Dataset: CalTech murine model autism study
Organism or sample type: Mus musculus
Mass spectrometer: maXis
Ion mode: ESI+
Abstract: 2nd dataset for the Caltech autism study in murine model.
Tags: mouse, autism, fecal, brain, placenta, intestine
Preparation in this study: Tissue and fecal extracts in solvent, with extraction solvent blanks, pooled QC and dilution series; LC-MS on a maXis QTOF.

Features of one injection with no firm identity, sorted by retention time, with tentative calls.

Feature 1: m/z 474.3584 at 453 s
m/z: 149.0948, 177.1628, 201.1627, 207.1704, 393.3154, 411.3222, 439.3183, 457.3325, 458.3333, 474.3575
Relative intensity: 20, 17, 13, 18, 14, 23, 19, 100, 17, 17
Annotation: Neutral losses: NH3 to 457.3325. Ion formula probably C29H48NO4+. A better scan would help confirm this.

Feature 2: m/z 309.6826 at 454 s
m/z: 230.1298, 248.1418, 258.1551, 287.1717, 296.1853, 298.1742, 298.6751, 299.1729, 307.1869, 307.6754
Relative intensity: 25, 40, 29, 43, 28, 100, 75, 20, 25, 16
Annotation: Not annotated.

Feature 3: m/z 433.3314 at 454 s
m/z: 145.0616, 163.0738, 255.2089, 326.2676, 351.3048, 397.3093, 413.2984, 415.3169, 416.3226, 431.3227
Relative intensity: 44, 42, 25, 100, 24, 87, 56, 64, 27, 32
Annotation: Neutral losses: 2 H2O to 397.3093. Composition C27H45O4+; not identified further. Some main peaks are unassigned, so the spectrum may be mixed.

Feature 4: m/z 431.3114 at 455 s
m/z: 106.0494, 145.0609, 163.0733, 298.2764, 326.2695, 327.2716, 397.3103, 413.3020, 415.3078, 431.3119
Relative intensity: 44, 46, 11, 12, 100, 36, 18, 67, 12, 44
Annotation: Ion formula probably C22H43N2O6+. A better scan would help confirm this.

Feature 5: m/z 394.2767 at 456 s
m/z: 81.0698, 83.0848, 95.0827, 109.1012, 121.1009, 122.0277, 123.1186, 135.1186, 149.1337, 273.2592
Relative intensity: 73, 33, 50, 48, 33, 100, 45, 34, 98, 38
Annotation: Ion formula probably C23H40NO2S+. A better scan would help confirm this.

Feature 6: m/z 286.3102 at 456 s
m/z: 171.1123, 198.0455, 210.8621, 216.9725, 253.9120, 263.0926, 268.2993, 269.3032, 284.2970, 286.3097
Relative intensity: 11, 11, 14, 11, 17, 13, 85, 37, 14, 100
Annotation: Neutral losses: H2O to 268.2993. Probably SPB 18:0;O, C18H39NO, as [M+H]+.

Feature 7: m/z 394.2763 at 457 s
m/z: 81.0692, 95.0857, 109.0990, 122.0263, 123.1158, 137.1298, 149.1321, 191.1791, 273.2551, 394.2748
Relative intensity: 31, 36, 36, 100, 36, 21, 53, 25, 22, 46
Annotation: [M+H]+ of C23H39NO2S; a weak lead is S-geranylgeranyl-cysteine, CC(C)=CCCC(C)=CCCC(C)=CCCC(C)=CCSCC(N)C(=O)O or something close to it. Class: Prenol lipids.
Possible structures for C23H39NO2S [M+H]+ (probability): S-geranylgeranyl-cysteine, CC(C)=CCCC(C)=CCCC(C)=CCCC(C)=CCSCC(N)C(=O)O 34% | CC(C)=CCCC(C)=CCC(C=C(C)CCC=C(C)C)SCC(N)C(=O)O 6% | CC(C)=CCCC(C)=CCCC(C)=CCCC(C)=CCNC(CS)C(=O)O 5% | CC(C)=CCCC(C)=CCCC(C)=CCCC(C)=CCOC(=O)C(N)CS 3% | something else 52%

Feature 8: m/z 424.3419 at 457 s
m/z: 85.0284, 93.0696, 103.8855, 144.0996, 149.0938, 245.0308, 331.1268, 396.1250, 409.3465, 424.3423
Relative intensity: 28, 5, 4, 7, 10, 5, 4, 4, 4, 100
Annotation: Ion formula probably C25H46NO4+.

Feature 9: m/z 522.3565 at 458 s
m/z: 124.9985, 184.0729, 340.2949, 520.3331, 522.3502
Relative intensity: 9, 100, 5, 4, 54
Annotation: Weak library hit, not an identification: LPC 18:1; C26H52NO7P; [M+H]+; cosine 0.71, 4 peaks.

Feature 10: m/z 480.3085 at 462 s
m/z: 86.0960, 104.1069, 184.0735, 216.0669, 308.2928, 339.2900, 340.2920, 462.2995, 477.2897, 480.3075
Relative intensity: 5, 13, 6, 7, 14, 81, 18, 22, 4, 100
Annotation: Neutral losses: C2H8NO4P to 339.2900. Composition C23H47NO7P+; not identified further. A better scan would help confirm this.

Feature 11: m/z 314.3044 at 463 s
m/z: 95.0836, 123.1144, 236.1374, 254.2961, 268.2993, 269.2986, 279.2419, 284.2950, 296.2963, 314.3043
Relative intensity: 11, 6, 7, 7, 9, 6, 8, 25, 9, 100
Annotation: Neutral losses: CH2O2 to 268.2993. Fragment formulas: 284.2950 C18H38NO+, 268.2993 C18H38N+. Composition C19H40NO2+; not identified further.

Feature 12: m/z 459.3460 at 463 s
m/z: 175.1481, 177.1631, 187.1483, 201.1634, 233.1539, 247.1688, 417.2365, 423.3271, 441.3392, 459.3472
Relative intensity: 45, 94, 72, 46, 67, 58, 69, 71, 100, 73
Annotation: Composition C29H47O4+; not identified further. A better scan would help confirm this.

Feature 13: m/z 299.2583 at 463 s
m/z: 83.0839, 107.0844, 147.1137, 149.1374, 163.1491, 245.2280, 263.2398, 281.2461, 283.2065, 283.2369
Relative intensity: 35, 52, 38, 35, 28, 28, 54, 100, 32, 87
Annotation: Neutral losses: H2O to 281.2461. Fragments: 281.2461 C18H33O2+, 107.0844 C8H11+. [M+H]+ of C18H34O3; best candidate, uncertain: FA 18:1+1O, CCCCCCCCC1OC1CCCCCCCC(=O)O. Some main peaks are unassigned, so the spectrum may be mixed.

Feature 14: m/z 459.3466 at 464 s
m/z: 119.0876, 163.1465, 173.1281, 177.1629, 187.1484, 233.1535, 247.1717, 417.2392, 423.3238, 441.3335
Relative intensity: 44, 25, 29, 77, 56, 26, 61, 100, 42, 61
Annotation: Neutral losses: 2 H2O to 423.3238. By mass alone: 173.1281 C8H17N2O2+.

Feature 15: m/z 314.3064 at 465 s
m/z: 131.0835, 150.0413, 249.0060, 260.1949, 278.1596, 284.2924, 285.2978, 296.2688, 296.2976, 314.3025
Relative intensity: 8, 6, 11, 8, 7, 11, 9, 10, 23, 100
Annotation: Composition C19H40NO2+; not identified further. A better scan would help confirm this.

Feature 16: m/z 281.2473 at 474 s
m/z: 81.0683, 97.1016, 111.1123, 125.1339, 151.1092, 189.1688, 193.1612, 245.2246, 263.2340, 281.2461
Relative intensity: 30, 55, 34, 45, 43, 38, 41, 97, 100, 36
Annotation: Neutral losses: 2 H2O to 245.2246. Composition C18H33O2+; not identified further. Some main peaks are unassigned, so the spectrum may be mixed.

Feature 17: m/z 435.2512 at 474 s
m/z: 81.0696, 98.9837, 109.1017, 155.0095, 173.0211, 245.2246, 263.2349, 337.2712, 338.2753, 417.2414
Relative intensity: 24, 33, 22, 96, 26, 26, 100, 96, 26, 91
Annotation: Neutral losses: H2O to 417.2414. A weak lead: LPA 18:2, C21H39O7P, [M+H]+.

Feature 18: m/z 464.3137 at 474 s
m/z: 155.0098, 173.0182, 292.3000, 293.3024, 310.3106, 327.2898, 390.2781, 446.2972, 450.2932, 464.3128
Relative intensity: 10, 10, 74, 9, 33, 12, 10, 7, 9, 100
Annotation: A weak lead: LPE O-18:2, C23H46NO6P, [M+H]+. A better scan would help confirm this.

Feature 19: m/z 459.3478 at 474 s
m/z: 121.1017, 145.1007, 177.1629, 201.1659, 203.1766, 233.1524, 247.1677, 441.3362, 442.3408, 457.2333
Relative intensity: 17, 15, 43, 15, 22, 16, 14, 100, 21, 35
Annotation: Neutral losses: H2O to 441.3362. Likely formula C29H46O4 ([M+H]+, ion C29H47O4+).

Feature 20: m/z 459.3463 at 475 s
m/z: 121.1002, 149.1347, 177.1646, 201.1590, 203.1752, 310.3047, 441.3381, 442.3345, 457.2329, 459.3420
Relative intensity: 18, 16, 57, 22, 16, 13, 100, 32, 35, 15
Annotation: Ion formula probably C29H47O4+. A better scan would help confirm this.

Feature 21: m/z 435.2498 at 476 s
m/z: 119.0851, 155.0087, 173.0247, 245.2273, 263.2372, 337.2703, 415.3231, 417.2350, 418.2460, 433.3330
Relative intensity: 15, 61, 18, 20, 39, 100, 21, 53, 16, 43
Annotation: Composition C21H40O7P+; not identified further. Some main peaks are unassigned, so the spectrum may be mixed.

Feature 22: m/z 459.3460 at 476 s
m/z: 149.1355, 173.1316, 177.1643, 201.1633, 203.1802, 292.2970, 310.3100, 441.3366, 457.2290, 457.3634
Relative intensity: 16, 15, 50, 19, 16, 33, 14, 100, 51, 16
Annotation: Assigned ions: 441.3366 C29H45O3+, 201.1633 C15H21+, 173.1316 C13H17+. Composition C29H47O4+; not identified further.

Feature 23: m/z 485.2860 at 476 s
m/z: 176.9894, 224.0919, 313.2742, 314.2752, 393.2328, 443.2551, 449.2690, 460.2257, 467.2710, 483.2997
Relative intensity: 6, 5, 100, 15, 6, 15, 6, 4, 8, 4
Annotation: Composition C22H46O9P+; not identified further.

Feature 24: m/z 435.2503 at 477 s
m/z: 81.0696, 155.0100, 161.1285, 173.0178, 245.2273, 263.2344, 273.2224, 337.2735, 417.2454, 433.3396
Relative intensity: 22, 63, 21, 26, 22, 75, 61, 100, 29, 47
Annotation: Neutral losses: H3PO4 to 337.2735. Probably LPA 18:2, C21H39O7P, as [M+H]+.

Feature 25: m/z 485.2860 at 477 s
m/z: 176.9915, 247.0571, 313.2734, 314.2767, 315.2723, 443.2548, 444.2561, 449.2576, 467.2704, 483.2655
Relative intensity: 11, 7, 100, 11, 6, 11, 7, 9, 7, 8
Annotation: Peaks explained: 313.2734 C19H37O3+, 247.0571 C6H16O8P+. Probably LPG 16:0, C22H45O9P, as [M+H]+.

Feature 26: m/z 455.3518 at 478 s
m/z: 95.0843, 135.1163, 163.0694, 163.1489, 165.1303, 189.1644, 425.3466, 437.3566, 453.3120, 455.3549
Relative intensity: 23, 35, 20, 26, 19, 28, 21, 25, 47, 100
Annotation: By mass alone: 135.1163 C10H15+.

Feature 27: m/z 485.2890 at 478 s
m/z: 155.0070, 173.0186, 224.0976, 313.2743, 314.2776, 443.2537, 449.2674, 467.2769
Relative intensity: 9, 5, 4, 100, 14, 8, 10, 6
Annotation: Composition C22H46O9P+; not identified further. A better scan would help confirm this.

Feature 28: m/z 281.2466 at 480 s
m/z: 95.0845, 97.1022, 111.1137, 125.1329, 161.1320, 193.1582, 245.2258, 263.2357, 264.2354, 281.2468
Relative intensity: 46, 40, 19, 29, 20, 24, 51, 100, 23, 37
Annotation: Neutral losses: H2O to 263.2357, 2 H2O to 245.2258. Composition C18H33O2+; not identified further. A better scan would help confirm this.

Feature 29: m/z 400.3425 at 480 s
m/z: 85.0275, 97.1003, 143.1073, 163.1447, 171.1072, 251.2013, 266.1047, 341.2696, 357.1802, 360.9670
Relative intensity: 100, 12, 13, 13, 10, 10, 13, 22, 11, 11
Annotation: Neutral losses: C3H9N to 341.2696. By mass alone: 97.1003 C7H13+, 85.0275 C4H5O2+. Candidate ion formulas, none certain: C23H46NO4+ (19% of fragment height).

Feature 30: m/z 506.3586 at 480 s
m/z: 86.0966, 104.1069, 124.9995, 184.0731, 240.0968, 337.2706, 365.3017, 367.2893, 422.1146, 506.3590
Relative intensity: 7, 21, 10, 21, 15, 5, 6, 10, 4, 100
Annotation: Probably LPC O-18:2, C26H52NO6P, as [M+H]+.

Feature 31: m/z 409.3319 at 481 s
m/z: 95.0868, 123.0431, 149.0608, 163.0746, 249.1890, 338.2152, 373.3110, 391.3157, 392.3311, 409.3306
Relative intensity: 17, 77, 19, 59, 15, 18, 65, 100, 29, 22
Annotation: Neutral losses: 2 H2O to 373.3110. Ion formula probably C25H45O4+. A better scan would help confirm this.

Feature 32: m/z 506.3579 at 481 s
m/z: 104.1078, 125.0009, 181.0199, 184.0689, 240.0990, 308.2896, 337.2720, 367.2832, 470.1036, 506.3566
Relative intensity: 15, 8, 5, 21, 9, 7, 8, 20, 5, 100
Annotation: Composition C26H53NO6P+; not identified further. A better scan would help confirm this.

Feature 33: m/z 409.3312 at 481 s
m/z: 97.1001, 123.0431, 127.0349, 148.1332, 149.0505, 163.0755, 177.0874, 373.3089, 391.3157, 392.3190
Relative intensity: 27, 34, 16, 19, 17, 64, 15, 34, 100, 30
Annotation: Neutral losses: 2 H2O to 373.3089. Fragment formulas: 373.3089 C25H41O2+, 163.0755 C10H11O2+, 123.0431 C7H7O2+, 97.1001 C7H13+. Likely formula C25H44O4 ([M+H]+, ion C25H45O4+). Some main peaks are unassigned, so the spectrum may be mixed.

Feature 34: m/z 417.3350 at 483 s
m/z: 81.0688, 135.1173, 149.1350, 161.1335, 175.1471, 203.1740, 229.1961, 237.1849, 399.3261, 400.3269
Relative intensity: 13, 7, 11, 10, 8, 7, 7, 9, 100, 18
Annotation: Composition C27H45O3+; not identified further. A better scan would help confirm this.
Possible structures for C27H44O3 [M+H]+ (probability): Tacalcitol, C=C1C(=CC=C2CCCC3(C)C2CCC3C(C)CCC(O)C(C)C)CC(O)CC1O 38% | something else 62%
